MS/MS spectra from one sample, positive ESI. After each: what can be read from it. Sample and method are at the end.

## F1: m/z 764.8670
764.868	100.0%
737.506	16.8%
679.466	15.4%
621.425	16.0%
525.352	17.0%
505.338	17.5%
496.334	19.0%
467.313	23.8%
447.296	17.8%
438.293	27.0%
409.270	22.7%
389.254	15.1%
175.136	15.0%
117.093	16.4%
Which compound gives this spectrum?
Fragments with one fitting formula: 117.093 C6H13O2+. No formula scored well. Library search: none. It comes off at 10.9 min.

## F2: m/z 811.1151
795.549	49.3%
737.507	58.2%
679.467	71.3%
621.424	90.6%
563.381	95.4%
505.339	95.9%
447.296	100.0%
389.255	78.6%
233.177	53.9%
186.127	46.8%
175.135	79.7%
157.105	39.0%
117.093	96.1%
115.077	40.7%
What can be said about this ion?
No formula scored well. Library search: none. It comes off at 9.9 min.

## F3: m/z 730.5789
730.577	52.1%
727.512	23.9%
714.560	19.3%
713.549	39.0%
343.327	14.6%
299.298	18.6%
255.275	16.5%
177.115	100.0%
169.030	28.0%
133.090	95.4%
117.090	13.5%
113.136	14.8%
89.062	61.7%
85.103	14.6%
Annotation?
Neutral losses: NH3 to 713.549. Fragments with one fitting formula: 85.103 C6H13+. No formula scored well. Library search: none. It comes off at 8.4 min.

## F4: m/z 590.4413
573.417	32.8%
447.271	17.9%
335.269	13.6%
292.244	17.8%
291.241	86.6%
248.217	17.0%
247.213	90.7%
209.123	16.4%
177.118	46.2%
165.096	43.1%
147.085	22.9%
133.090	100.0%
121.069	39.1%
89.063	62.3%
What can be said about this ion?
Neutral losses: NH3 to 573.417. No formula scored well. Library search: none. It comes off at 7.2 min.

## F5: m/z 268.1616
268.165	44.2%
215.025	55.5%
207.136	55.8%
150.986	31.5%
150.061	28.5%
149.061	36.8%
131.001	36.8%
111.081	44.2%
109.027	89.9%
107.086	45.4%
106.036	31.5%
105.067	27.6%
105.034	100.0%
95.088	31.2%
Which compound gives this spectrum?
Tentative composition C13H24NaO4+. The selected precursor is its M+1 isotope peak. (p = 0.62). It comes off at 4.8 min.

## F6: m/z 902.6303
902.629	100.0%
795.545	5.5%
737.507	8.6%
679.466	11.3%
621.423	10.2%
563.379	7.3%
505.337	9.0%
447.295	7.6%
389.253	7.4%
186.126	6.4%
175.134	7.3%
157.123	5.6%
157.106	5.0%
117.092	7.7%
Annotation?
No formula scored well. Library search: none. It comes off at 10.5 min.

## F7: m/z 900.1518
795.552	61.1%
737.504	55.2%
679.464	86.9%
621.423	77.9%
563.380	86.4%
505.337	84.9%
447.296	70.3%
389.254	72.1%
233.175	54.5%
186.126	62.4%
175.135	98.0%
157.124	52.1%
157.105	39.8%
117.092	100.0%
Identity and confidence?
Fragments with one fitting formula: 157.124 C9H17O2+. No formula scored well. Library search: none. It comes off at 10.5 min.

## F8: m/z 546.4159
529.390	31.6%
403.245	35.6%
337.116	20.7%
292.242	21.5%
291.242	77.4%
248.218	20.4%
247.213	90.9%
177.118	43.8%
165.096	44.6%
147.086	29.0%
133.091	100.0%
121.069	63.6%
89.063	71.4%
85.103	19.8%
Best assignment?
Neutral losses: NH3 to 529.390. Fragments with one fitting formula: 85.103 C6H13+. No formula scored well. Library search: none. It comes off at 7.2 min.

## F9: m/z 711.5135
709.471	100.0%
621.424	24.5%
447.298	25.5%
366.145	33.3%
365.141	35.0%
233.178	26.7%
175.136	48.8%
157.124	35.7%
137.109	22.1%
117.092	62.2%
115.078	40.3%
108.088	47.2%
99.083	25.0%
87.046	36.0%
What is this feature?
Fragments with one fitting formula: 137.109 C8H13N2+, 87.046 C4H7O2+. No formula scored well. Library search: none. It comes off at 9.4 min.

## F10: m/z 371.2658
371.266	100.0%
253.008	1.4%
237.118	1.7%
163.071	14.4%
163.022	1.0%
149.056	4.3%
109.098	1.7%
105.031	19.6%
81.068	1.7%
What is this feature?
Candidate ion formulas, none certain: C18H35N4O4+, score 0.12. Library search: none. It comes off at 6.7 min.

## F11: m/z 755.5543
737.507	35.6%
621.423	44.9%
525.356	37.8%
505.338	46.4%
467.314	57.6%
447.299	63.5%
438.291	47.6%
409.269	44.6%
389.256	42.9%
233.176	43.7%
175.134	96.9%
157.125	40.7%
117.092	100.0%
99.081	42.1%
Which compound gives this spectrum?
No formula scored well. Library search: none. It comes off at 10.9 min.

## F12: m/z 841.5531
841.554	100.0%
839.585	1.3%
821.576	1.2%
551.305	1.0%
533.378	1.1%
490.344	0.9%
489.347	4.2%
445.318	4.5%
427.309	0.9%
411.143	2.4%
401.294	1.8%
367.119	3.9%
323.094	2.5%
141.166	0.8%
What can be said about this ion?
Fragments with one fitting formula: 141.166 C10H21+. No formula scored well. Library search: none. It comes off at 8.8 min.

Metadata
Sample origin: Homo sapiens
MS platform: maXis
Preparation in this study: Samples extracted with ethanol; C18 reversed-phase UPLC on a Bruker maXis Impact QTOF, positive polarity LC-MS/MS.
Clinical group: healthy late preterm infant
Material: oral cavity swab
Method: C18 RP-UPLC maXis Impact positive mode
